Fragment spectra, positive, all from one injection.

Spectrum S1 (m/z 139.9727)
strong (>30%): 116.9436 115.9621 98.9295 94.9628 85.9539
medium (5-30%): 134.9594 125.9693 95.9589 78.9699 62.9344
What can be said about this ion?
Likely inorganic or metal-containing ion. Retention 101 s.

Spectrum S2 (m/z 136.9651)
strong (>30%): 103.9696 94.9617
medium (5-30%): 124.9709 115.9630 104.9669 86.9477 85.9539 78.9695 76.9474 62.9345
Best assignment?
Likely inorganic or metal-containing ion. Retention 102 s.

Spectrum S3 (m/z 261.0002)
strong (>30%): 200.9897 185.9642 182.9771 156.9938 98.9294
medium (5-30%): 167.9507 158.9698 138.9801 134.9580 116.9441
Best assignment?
Likely inorganic or metal-containing ion. Retention 102 s.

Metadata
Instrument: impact HD
Preparation in this study: Cultures in diluted BHI, anaerobic, 48 h; extracted with 50% methanol-water; UltiMate 3000 UPLC, Kinetex C18 column (50x2.1 mm, 1.7 um), Maxis Impact Q-TOF, ESI positive mode.
Time: 48 h
Run type: medium control
Medium: diluted BHI
Extract: 50% methanol-water
Treatment: coffee extract
Setting: anaerobic
Project: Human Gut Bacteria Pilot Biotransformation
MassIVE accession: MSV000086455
